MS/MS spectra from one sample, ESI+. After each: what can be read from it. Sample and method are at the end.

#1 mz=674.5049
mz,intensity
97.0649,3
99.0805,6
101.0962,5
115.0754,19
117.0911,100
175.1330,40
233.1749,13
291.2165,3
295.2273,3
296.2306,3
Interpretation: Likely PPG (11), CC(O)COC(C)COC(C)COC(C)COC(C)COC(C)COC(C)COC(C)COC(C)COC(C)COC(C)CO (C33H68O12, [M+NH4]+). Class: Organooxygen compounds. Estimated probability 0.71. Observed at 579 s.
Structure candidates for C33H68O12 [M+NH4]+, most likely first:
PPG (11), CC(O)COC(C)COC(C)COC(C)COC(C)COC(C)COC(C)COC(C)COC(C)COC(C)COC(C)CO: 0.71
something else: 0.29
Peak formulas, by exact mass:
233.1749 = C12H25O4+
175.1330 = C9H19O3+
117.0911 = C6H13O2+
115.0754 = C6H11O2+
101.0962 = C6H13O+
99.0805 = C6H11O+

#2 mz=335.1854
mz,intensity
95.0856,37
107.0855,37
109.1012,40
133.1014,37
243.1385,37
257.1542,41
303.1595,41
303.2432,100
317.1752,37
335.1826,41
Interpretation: Ion formula C19H27O5+; adduct and structure open. Estimated probability 0.98. Observed at 574 s.
Peak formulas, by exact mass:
335.1826 = precursor
317.1752 = C19H25O4+ (H2O lost)
303.1595 = C18H23O4+ (CH4O lost)
257.1542 = C17H21O2+ (C2H6O3 lost)
243.1385 = C16H19O2+ (C3H8O3 lost)
133.1014 = C10H13+
109.1012 = C8H13+
107.0855 = C8H11+
95.0856 = C7H11+

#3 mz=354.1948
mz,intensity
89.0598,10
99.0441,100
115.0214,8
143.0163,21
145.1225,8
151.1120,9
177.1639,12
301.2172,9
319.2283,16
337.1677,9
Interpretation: Tentative composition C15H32NO6S+. Estimated probability 0.57. Observed at 572 s.
Peak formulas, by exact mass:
337.1677 = C15H29O6S+ (NH3 lost)
177.1639 = C13H21+ (C2H11NO6S lost)
151.1120 = C10H15O+
145.1225 = C8H17O2+
143.0163 = C6H7O2S+
115.0214 = C5H7OS+
99.0441 = C5H7O2+
89.0598 = C4H9O2+

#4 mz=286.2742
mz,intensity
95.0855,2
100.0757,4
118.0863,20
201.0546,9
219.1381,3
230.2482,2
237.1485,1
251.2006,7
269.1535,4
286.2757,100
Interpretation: Tentative composition C17H36NO2+. Estimated probability 0.84. Observed at 575 s.
Peak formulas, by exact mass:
286.2757 = precursor
230.2482 = C14H32NO+ (C3H4O lost)
118.0863 = C5H12NO2+ (C12H24 lost)
100.0757 = C5H10NO+ (C12H26O lost)
95.0855 = C7H11+ (C10H25NO2 lost)

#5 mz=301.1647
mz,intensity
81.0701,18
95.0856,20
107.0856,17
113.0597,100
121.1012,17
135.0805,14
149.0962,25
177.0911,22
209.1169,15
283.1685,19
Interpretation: Ion C15H25O6+, likely [M+H]+ of C15H24O6; structure open. This scan alone may not settle the call. Estimated probability 0.78. Observed at 575 s.
Peak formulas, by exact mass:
209.1169 = C12H17O3+ (C3H8O3 lost)
149.0962 = C10H13O+ (C5H12O5 lost)
135.0805 = C9H11O+ (C6H14O5 lost)
121.1012 = C9H13+ (C6H12O6 lost)
113.0597 = C6H9O2+ (C9H16O4 lost)
107.0856 = C8H11+ (C7H14O6 lost)
95.0856 = C7H11+
81.0701 = C6H9+

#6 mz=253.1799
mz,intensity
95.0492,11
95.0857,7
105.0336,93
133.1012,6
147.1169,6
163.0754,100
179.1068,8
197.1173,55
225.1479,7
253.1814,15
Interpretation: Ion C15H25O3+, likely [M+H]+ of C15H24O3; structure open. Estimated probability 0.93. Observed at 575 s.
Peak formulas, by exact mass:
253.1814 = precursor
225.1479 = C13H21O3+ (C2H4 lost)
197.1173 = C11H17O3+ (C4H8 lost)
179.1068 = C11H15O2+ (C4H10O lost)
147.1169 = C11H15+ (C4H10O3 lost)
133.1012 = C10H13+ (C5H12O3 lost)
105.0336 = C7H5O+ (C8H20O2 lost)
95.0857 = C7H11+ (C8H14O3 lost)
95.0492 = C6H7O+ (C9H18O2 lost)

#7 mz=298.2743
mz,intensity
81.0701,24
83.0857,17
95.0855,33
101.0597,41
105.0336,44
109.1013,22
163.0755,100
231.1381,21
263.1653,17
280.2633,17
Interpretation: Ion formula C18H36NO2+; adduct and structure open. Estimated probability 0.99. Observed at 576 s.
Peak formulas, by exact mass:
280.2633 = C18H34NO+ (H2O lost)
109.1013 = C8H13+ (C10H23NO2 lost)
101.0597 = C5H9O2+ (C13H27N lost)
95.0855 = C7H11+
83.0857 = C6H11+
81.0701 = C6H9+

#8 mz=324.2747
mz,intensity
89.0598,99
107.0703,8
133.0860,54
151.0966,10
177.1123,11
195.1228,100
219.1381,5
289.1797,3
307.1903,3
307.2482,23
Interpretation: Likely CCCCCCCCOCCOCCOCCOCCO (C16H34O5, [M+NH4]+). Class: Organooxygen compounds. Estimated probability 0.72. Observed at 580 s.
Structure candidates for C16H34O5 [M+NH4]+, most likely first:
CCCCCCCCOCCOCCOCCOCCO: 0.72
something else: 0.28
Peak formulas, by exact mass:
307.2482 = C16H35O5+ (NH3 lost)
195.1228 = C8H19O5+ (C8H19N lost)
177.1123 = C8H17O4+ (C8H21NO lost)
151.0966 = C6H15O4+ (C10H23NO lost)
133.0860 = C6H13O3+ (C10H25NO2 lost)
107.0703 = C4H11O3+
89.0598 = C4H9O2+

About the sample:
Source given for the study: environmental samples
Instrument: Q Exactive
Study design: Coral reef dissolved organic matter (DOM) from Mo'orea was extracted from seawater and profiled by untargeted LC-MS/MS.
Method: Q Exactive LC-MS/MS, PPL extract
Setting: coral reef, Mo'orea
Material: seawater DOM (PPL extract)
Data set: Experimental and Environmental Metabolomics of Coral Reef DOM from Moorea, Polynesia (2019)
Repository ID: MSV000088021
